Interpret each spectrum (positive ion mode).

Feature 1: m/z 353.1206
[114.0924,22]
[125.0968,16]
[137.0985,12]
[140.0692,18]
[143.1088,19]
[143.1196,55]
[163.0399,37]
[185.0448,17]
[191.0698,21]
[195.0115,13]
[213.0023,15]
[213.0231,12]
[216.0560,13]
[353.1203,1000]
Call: Ion formula probably C15H22NaO8+. A better scan would help confirm this. Eluted at 64 s.

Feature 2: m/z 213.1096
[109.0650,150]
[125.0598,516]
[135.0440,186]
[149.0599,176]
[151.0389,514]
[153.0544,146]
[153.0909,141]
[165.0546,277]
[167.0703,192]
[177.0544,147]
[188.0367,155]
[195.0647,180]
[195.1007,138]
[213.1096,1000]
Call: Ion formula probably C9H18NaO4+. The call may need more than this one scan. Eluted at 65 s.

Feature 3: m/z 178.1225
[81.0705,65] C6H9+ loss of C5H7NO
[91.0547,151] C7H7+ loss of C4H9NO
[105.0701,57] C8H9+ loss of C3H7NO
[109.0650,69] C7H9O+ loss of C4H7N
[118.0464,149]
[119.0493,459] C8H7O+ loss of C3H9N
[119.0856,60] C9H11+ loss of C2H5NO
[133.0648,54] C9H9O+ loss of C2H7N
[133.1012,78]
[137.0602,66]
[147.0439,165]
[161.0599,87]
[171.0852,92]
[178.1224,1000] C11H16NO+ precursor
Call: C11H16NO+; most likely C11H15NO as [M+H]+. No structure assigned. Estimated probability 0.81. Eluted at 65 s.

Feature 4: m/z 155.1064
[81.0704,356] C6H9+ loss of C3H6O2
[93.0703,380] C7H9+ loss of C2H6O2
[95.0495,739] C6H7O+ loss of C3H8O
[95.0859,553] C7H11+ loss of C2H4O2
[97.0652,1000] C6H9O+ loss of C3H6O
[99.0444,410] C5H7O2+ loss of C4H8
[109.0650,484] C7H9O+ loss of C2H6O
[109.1014,294] C8H13+ loss of CH2O2
[111.0807,473] C7H11O+ loss of C2H4O
[113.9638,419]
[114.0915,708]
[139.0752,355] C8H11O2+ loss of CH4
[140.0467,310]
[155.1065,727] C9H15O2+ precursor
Call: C9H15O2+; most likely C9H14O2 as [M+H]+. No structure assigned. Estimated probability 0.83. Eluted at 66 s.

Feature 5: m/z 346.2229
[81.0712,58]
[84.0819,39]
[85.0290,163] C4H5O2+
[102.0917,969] C5H12NO+
[103.0961,64]
[114.0929,48]
[123.1169,179] C9H15+
[127.0405,46]
[128.1084,53]
[145.0514,104] C9H7NO+•
[151.0753,1000] C9H11O2+
[169.0859,80] C9H13O3+
[200.1059,48]
[346.2222,548] C17H32NO6+ precursor
Call: C17H32NO6+; most likely C17H31NO6 as [M+H]+. No structure assigned. A better scan would help confirm this. Estimated probability 0.86. Eluted at 67 s.
Candidates for C17H31NO6 [M+H]+, with the chance of each: CC1(C)CC(OC(=O)CCC(=O)OCCO)CC(C)(C)N1CCO (in silico), p=13%; CC1(C)CC(OCCOC(=O)CCC(=O)O)CC(C)(C)N1CCO (in silico), p=4%; other, p=83%

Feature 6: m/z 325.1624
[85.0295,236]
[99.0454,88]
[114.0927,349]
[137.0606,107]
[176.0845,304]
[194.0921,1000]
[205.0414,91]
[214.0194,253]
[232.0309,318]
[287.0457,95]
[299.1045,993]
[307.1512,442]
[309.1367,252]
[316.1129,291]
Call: Losses from the precursor: H2O to 307.1512. No formula scored well. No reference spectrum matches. Eluted at 68 s.

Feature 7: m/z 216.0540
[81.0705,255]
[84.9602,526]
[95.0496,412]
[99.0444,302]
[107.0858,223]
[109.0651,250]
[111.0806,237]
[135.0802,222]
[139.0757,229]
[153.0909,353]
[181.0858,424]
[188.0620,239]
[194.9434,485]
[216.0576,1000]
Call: By mass alone: 139.0757 C8H11O2+, 111.0806 C7H11O+, 109.0651 C7H9O+, 99.0444 C5H7O2+, 95.0496 C6H7O+. No formula scored well. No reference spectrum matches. Eluted at 68 s.

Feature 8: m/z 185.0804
[81.0704,330] C6H9+
[85.0653,458] C5H9O+
[107.0859,544] C8H11+ loss of CH2O4
[109.0651,622] C7H9O+ loss of C2H4O3
[111.0807,397] C7H11O+ loss of C2H2O3
[117.9799,330]
[123.0807,355]
[125.0598,1000] C7H9O2+ loss of C2H4O2
[125.0962,650]
[128.1071,325]
[153.0546,466] C8H9O3+ loss of CH4O
[163.9402,378]
[167.1066,420]
[185.0806,354] C9H13O4+ precursor
Call: The ion is C9H13O4+. A better scan would help confirm this. Estimated probability 0.94. Eluted at 69 s.

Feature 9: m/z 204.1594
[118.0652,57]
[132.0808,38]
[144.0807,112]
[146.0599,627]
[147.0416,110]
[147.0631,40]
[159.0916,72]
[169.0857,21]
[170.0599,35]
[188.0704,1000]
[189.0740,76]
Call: Ion formula probably C10H22NO3+. A better scan would help confirm this. Much of the strong signal is not assigned to this ion. Eluted at 69 s.

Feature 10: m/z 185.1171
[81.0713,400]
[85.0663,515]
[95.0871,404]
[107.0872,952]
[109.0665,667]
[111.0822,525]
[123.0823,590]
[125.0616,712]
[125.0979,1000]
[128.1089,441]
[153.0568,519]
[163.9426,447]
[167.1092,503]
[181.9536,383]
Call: The ion is C10H17O3+. A better scan would help confirm this. Much of the strong signal is not assigned to this ion. Eluted at 71 s.

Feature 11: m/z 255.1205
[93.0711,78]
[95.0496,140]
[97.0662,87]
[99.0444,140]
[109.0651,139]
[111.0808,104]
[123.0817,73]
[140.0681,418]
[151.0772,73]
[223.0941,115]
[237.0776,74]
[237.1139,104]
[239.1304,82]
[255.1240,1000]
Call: Losses from the precursor: CH4O to 223.0941. By mass alone: 111.0808 C7H11O+, 99.0444 C5H7O2+. No formula scored well. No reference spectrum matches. Eluted at 72 s.

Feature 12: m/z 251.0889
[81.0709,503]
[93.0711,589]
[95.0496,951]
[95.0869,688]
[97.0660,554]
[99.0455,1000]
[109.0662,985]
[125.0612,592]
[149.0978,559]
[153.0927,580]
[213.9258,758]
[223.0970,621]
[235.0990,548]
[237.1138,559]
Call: The ion is C11H16NaO5+. This ion alone may not settle the call. Eluted at 72 s.

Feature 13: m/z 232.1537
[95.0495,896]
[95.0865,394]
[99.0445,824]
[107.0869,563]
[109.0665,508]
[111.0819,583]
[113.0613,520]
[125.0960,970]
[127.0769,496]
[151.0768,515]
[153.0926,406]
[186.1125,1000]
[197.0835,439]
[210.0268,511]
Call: The ion is C11H22NO4+. Eluted at 72 s.

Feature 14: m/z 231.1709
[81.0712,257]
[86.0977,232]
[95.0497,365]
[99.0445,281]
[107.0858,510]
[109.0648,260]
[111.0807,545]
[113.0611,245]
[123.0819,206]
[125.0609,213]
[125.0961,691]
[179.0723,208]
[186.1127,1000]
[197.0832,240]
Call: The ion is C11H23N2O3+. A better scan would help confirm this. Eluted at 73 s.

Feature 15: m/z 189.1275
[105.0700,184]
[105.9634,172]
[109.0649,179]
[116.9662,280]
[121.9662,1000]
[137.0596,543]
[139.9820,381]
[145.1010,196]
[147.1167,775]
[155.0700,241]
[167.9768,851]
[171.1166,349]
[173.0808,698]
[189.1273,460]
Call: The ion is C13H17O+. A better scan would help confirm this. Much of the strong signal is not assigned to this ion. Eluted at 73 s.

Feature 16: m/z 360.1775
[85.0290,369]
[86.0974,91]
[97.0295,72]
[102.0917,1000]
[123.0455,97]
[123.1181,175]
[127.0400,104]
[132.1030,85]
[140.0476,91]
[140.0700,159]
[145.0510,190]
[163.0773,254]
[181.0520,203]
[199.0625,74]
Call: By mass alone: 145.0510 C7H5N4+, 102.0917 C5H12NO+. No formula scored well. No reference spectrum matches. Eluted at 73 s.

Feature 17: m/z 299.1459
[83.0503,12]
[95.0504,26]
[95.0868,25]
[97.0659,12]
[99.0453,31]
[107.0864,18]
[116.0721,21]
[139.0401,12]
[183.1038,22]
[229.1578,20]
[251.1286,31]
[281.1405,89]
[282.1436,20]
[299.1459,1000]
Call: The ion is C13H24NaO6+. A better scan would help confirm this. Eluted at 73 s.

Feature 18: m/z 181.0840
[93.0703,135] C7H9+ loss of CH5NaO3
[95.0495,137] C6H7O+ loss of C2H7NaO2
[99.0444,126] C5H7O2+ loss of C3H7NaO
[113.9639,304]
[121.0649,92] C8H9O+ loss of H5NaO2
[123.0442,115]
[123.0806,272]
[125.0598,70] C7H9O2+ loss of CH5NaO
[131.9742,161]
[135.0804,128]
[159.9691,98]
[163.0752,97]
[165.0907,121]
[181.0839,1000] C8H14NaO3+ precursor
Call: Ion formula probably C8H14NaO3+. The call may need more than this one scan. Estimated probability 0.62. Eluted at 74 s.

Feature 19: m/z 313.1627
[99.0454,34]
[105.0338,148] C7H5O+
[149.0596,1000] C9H9O2+
[151.0389,209]
[183.1011,27]
[295.1202,24]
[295.1571,38]
[313.1671,423] C17H21N4O2+ precursor
Call: C17H21N4O2+; most likely C17H20N4O2 as [M+H]+. No structure assigned. Estimated probability 0.72. Eluted at 75 s.

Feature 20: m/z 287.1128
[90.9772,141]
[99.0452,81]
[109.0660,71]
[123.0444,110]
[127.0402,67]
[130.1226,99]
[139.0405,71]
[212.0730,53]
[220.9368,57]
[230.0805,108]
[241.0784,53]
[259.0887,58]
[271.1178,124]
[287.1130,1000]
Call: Ion formula probably C13H19O7+. A better scan would help confirm this. Eluted at 75 s.

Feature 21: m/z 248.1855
[85.0653,615] C5H9O+
[99.0446,221] C5H7O2+
[107.0869,185]
[109.0651,211] C7H9O+
[111.0807,366] C7H11O+
[121.1027,166]
[123.0820,147]
[125.0965,218]
[136.0751,161]
[139.1133,156]
[149.0960,231]
[167.1065,1000] C10H15O2+ loss of C2H11NO2
[185.1172,461] C10H17O3+ loss of C2H9NO
[195.1016,256]
Call: C12H26NO4+; most likely C12H22O4 as [M+NH4]+. No structure assigned. Estimated probability 0.83. Eluted at 77 s.

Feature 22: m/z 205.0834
[95.0498,74] C6H7O+
[99.0445,66] C5H7O2+
[105.0713,57]
[109.0664,73]
[123.0804,69]
[146.0601,141]
[147.0415,787] C7H8NaO2+ loss of C3H6O
[147.0820,72]
[148.0470,69]
[149.0962,219]
[169.0857,70] C9H13O3+ loss of CHNa
[178.0522,70]
[188.0733,200]
[205.0834,1000] C10H14NaO3+ precursor
Call: C10H14NaO3+; most likely C10H14O3 as [M+Na]+. No structure assigned. A better scan would help confirm this. Estimated probability 0.79. Eluted at 78 s.

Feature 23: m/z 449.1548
[84.0450,166] C4H6NO+
[101.0720,25]
[123.0455,90]
[130.0500,690] C5H8NO3+
[139.0406,58]
[147.0457,51]
[147.0763,1000] C5H11N2O3+
[148.0811,43]
[151.0387,324] C8H7O3+
[163.0409,45]
[165.0552,39]
[181.0518,52]
[303.0859,555] C16H15O6+
[304.0943,73]
Call: C21H25N2O9+; most likely C21H24N2O9 as [M+H]+. No structure assigned. Estimated probability 0.88. Eluted at 80 s.
Candidates for C21H24N2O9 [M+H]+, with the chance of each: NC(=O)CCC(NCc1c(O)cc(O)c2c1OC(c1ccc(O)c(O)c1)C(O)C2)C(=O)O (in silico), p=15%; other, p=85%

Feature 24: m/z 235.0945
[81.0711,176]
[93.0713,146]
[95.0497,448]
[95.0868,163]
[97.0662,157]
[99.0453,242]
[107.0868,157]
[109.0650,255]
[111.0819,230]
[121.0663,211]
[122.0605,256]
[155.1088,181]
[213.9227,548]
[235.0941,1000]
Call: The ion is C11H16NaO4+. This ion alone may not settle the call. Eluted at 84 s.

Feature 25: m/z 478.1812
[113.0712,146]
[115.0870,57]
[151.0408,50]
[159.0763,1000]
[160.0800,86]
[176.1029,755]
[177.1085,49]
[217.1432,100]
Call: By mass alone: 159.0763 C6H11N2O3+, 115.0870 C5H11N2O+, 113.0712 C5H9N2O+. No formula scored well. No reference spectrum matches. Eluted at 86 s.

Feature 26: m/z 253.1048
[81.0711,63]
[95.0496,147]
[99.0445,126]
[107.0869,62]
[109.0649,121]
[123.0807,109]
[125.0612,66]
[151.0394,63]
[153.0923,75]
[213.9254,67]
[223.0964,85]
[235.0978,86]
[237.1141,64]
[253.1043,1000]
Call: Ion formula probably C11H18NaO5+. Eluted at 86 s.

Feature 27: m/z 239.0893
[89.0601,150] C4H9O2+
[95.0495,282] C6H7O+
[99.0444,313] C5H7O2+
[109.0651,199] C7H9O+
[112.0873,195]
[123.0807,147]
[163.0751,242] C10H11O2+ loss of C2H4O3
[179.0701,303] C10H11O3+ loss of C2H4O2
[181.0497,149] C9H9O4+ loss of C3H6O
[181.0853,237] C10H13O3+ loss of C2H2O2
[193.0855,222] C11H13O3+ loss of CH2O2
[221.0802,347] C12H13O4+ loss of H2O
[223.0959,196]
[239.0927,1000] C12H15O5+ precursor
Call: Ion formula probably C12H15O5+. Estimated probability 0.85. Eluted at 86 s.

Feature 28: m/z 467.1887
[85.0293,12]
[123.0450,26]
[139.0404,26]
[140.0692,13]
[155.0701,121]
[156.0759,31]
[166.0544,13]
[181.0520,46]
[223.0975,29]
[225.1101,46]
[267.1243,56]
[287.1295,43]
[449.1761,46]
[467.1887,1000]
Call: Ion formula probably C21H32NaO10+. A better scan would help confirm this. Eluted at 87 s.

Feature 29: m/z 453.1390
[85.0289,70] C4H5O2+
[123.0442,538] C7H7O2+
[124.0490,35]
[139.0389,1000] C7H7O3+
[140.0421,89]
[147.0439,137] C9H7O2+
[151.0394,59] C8H7O3+
[165.0545,219] C9H9O3+
[181.0518,37]
[207.0651,65] C11H11O4+
[223.0971,35]
[273.0753,67] C15H13O5+
[291.0856,260] C15H15O6+
[292.0887,55]
Call: [M+H]+ of C21H24O11; a weak lead is Catechin 7-O-glucopyranoside, OCC1OC(Oc2cc(O)c3c(c2)OC(c2ccc(O)c(O)c2)C(O)C3)C(O)C(O)C1O or something close to it. Likely class: Flavonoids. Estimated probability 0.50. Eluted at 90 s.
Candidates for C21H24O11 [M+H]+, with the chance of each: Catechin 7-O-glucopyranoside, OCC1OC(Oc2cc(O)c3c(c2)OC(c2ccc(O)c(O)c2)C(O)C3)C(O)C(O)C1O, p=50%; Catechin-5-O-glucoside, OCC1OC(Oc2cc(O)cc3c2CC(O)C(c2ccc(O)c(O)c2)O3)C(O)C(O)C1O, p=17%; Catechin 4'-O-glucopyranoside, OCC1OC(Oc2ccc(C3Oc4cc(O)cc(O)c4CC3O)cc2O)C(O)C(O)C1O, p=7%; Catechin 3'-glucoside, OCC1OC(Oc2cc(C3Oc4cc(O)cc(O)c4CC3O)ccc2O)C(O)C(O)C1O, p=5%; other, p=21%

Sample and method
Listed for the study as a whole: Homo sapiens, environmental samples
Acquired on: Orbitrap (Q-Exactive)
Preparation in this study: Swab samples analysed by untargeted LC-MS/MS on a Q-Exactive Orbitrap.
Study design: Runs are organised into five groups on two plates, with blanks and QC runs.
Material: swab
Repository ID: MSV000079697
